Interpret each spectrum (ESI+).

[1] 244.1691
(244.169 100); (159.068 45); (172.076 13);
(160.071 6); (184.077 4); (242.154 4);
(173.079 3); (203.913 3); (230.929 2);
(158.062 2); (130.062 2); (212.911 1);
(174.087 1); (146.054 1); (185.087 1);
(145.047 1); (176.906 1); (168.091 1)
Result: Ranked ion formulas (unconfirmed): C16H22NO+, score 0.18. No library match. Elutes at 7.6 min.

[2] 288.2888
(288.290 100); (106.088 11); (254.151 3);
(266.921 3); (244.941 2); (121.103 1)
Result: Tentative composition C17H38NO2+. Estimated probability 0.54. Elutes at 7.6 min.
Peak assignments: 288.290 precursor | 121.103 C9H13+ loss of C8H25NO2 | 106.088 C4H12NO2+ loss of C13H26
Ranked candidates for C17H34O2 [M+NH4]+: Methyl hexadecanoate, CCCCCCCCCCCCCCCC(=O)OC, p=30% | not listed, p=70%

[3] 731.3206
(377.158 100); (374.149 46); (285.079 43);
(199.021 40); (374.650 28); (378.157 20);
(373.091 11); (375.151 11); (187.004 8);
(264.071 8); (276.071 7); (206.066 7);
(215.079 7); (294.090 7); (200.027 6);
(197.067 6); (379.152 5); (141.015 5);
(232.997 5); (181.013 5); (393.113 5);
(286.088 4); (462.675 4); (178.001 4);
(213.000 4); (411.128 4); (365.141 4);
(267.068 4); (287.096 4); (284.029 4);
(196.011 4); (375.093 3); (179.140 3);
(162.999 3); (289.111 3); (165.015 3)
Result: Ranked ion formulas (unconfirmed): C40H47N2O11+, score 0.09. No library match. Elutes at 6.7 min.

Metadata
Source given for the study: Mus musculus
MS platform: maXis 4G
Clinical group: diseased lung
Material: lung tissue
Data set: Subset of metabolome from diseased human lung for protocol example
Tags: diseased human lung metabolome
Repository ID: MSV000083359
